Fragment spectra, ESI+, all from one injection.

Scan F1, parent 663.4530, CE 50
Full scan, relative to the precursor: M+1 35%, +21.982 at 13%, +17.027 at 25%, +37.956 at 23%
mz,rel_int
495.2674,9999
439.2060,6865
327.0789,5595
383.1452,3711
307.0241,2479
Ion formula C42H64O4P+; adduct and structure open. RT = 19.4 min

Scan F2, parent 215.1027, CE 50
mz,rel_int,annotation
70.0651,9999,C4H8N+
72.0812,274,
132.0664,211,
Likely formula C9H14N2O4 ([M+H]+, ion C9H15N2O4+). The spectrum may be mixed. RT = 19.4 min

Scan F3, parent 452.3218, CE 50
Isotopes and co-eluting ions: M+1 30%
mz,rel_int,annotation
89.0596,9999,C4H9O2+
155.0707,9481,C8H11O3+
111.0443,5146,C6H7O2+
313.9957,4909,
142.0406,4182,C10H6O+•
55.9417,4145,
105.0265,4140,
Ion formula probably C22H46NO8+. RT = 19.4 min.
Chance of each structure for C22H42O8 [M+NH4]+: 0.49 CCCCCCCCCCCC(=O)OCC(O)C1OCC(OCCO)C1OCCO | 0.04 Bis[2-(2-butoxyethoxy)ethyl] hexandioate, CCCCOCCOCCOC(=O)CCCCC(=O)OCCOCCOCCCC | 0.47 none of these

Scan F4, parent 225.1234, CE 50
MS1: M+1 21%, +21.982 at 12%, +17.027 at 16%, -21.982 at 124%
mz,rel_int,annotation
181.1335,9999,C10H17N2O+
58.0650,9115,C3H8N+
70.0653,8036,C4H8N+
68.0496,7499,C4H6N+
86.0965,7323,C5H12N+
52.0681,4965,
82.0649,4858,C5H8N+
113.0711,4804,C5H9N2O+
Ion formula probably C11H17N2O3+. RT = 19.4 min

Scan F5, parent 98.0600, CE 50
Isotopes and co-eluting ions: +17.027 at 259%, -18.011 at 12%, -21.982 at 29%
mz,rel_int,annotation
70.0651,9999,C4H8N+
98.0600,3984,C5H8NO+ precursor
70.0151,1631,
Likely formula C5H7NO ([M+H]+, ion C5H8NO+). A better scan would help confirm this. RT = 19.4 min.
Chance of each structure for C5H9NO2 [M+H-H2O]+: 0.19 Proline, O=C(O)C1CCCN1 | 0.81 none of these

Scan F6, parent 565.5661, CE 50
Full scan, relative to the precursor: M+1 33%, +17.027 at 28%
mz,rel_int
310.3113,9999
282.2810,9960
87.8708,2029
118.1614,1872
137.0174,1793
Ion formula probably C36H73N2O2+. RT = 19.4 min

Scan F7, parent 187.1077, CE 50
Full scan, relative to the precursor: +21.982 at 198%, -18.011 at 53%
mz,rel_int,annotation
70.0652,9999,C4H8N+
167.0099,2185,
168.8677,2141,
102.0388,2126,
Likely formula C8H14N2O3 ([M+H]+, ion C8H15N2O3+). Likely class: Carboxylic acids and derivatives. RT = 19.4 min.
Chance of each structure for C8H14N2O3 [M+H]+: 0.35 Alanyl-proline, CC(N)C(=O)N1CCCC1C(=O)O | 0.04 Methyl prolylglycinate, COC(=O)CNC(=O)C1CCCN1 | 0.61 none of these

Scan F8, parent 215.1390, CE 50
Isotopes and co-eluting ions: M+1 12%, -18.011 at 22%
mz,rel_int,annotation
70.0651,9999,C4H8N+
215.1398,286,C10H19N2O3+ precursor
72.0810,221,
[M+H]+ of C10H18N2O3; probably H-Pro-Val-OH, CC(C)C(NC(=O)C1CCCN1)C(=O)O or a near isomer. RT = 19.4 min.
Chance of each structure for C10H18N2O3 [M+H]+: 0.78 H-Pro-Val-OH, CC(C)C(NC(=O)C1CCCN1)C(=O)O | 0.22 none of these

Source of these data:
Sample origin: Escherichia coli
MS platform: Thermo Orbitrap Exploris 240
This injection: material: culture supernatant; dose: 4x MIC; strain: clinical isolate; time: 4 h
Study: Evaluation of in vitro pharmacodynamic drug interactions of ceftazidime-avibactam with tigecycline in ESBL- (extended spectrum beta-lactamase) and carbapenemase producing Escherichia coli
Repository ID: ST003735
